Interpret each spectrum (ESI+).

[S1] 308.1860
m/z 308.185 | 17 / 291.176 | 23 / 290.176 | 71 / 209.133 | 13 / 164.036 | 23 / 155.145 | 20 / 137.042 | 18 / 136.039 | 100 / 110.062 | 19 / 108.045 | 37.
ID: Likely formula C17H25NO4 ([M+H]+, ion C17H26NO4+). Elutes at 8.9 min.
Candidates for C17H25NO4 [M+H]+, with the chance of each: 5-(decanoylamino)-2-hydroxybenzoic acid, CCCCCCCCCC(=O)Nc1ccc(O)c(C(=O)O)c1: 0.19; 4-(decanoylamino)-2-hydroxybenzoic acid, CCCCCCCCCC(=O)Nc1ccc(C(=O)O)c(O)c1: 0.03; something else: 0.78
Peak assignments: m/z 108.045 C6H6NO+; m/z 136.039 C7H6NO2+; m/z 209.133 C16H17+ (CH9NO4 lost); m/z 290.176 C17H24NO3+ (H2O lost); m/z 308.185 C17H26NO4+ precursor

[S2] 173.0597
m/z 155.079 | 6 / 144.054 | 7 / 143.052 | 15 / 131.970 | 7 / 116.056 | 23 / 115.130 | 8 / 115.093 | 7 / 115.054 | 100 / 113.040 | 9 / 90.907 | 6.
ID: Likely formula C11H8O2 ([M+H]+, ion C11H9O2+). A better scan would help confirm this. Elutes at 8.2 min.
Peak assignments: m/z 113.040 C9H5+ (C2H4O2 lost); m/z 115.054 C9H7+ (C2H2O2 lost)

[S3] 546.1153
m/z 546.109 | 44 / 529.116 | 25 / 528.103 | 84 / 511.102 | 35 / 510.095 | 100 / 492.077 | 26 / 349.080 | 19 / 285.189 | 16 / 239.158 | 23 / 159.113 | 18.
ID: Best ion formula, uncertain: C27H20N3O10+. A better scan would help confirm this. Elutes at 8.7 min.
Candidates for C27H19N3O10 [M+H]+, with the chance of each: O=C(O)c1cc(N=C2C=C(Nc3ccc(O)c(C(=O)O)c3)C(=Nc3ccc(O)c(C(=O)O)c3)C=C2O)ccc1O: 0.10; something else: 0.90
Peak assignments: m/z 349.080 C19H13N2O5+; m/z 510.095 C27H16N3O8+ (2 H2O lost); m/z 528.103 C27H18N3O9+ (H2O lost); m/z 546.109 C27H20N3O10+ precursor

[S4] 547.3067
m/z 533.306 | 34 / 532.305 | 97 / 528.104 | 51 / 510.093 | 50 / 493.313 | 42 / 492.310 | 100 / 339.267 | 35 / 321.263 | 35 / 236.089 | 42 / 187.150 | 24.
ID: Unknown. Elutes at 8.8 min.

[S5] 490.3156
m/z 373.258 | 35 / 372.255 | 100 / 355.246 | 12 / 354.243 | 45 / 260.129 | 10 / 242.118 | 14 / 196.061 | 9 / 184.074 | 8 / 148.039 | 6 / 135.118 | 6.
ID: Likely formula C28H43NO6 ([M+H]+, ion C28H44NO6+). A better scan would help confirm this. Elutes at 8.6 min.
Peak assignments: m/z 135.118 C10H15+; m/z 148.039 C8H6NO2+; m/z 184.074 C12H10NO+; m/z 196.061 C9H10NO4+; m/z 242.118 C15H16NO2+; m/z 260.129 C15H18NO3+; m/z 354.243 C23H32NO2+; m/z 372.255 C23H34NO3+

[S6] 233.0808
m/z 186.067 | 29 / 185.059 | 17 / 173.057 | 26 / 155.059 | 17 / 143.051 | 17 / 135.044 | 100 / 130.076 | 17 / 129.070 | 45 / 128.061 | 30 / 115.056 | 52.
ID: Ion formula C13H13O4+; adduct and structure open. Elutes at 8.7 min.

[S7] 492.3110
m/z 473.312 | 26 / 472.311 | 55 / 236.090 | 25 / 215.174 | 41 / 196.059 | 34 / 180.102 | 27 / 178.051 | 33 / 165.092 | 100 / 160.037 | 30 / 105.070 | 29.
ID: Low-mass fragments fit 105.070 C8H9+. Elutes at 8.2 min.

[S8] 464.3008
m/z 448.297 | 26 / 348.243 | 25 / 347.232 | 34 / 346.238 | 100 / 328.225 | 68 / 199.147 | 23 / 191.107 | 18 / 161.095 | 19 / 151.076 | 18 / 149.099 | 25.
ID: Best ion formula, uncertain: C26H42NO6+. Elutes at 8.3 min.

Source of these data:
Species: Homo sapiens
MS platform: maXis
Study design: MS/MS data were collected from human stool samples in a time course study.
Material: stool
Method: maXis instrument, MS/MS
Study: Human Stool Study from Human Stool
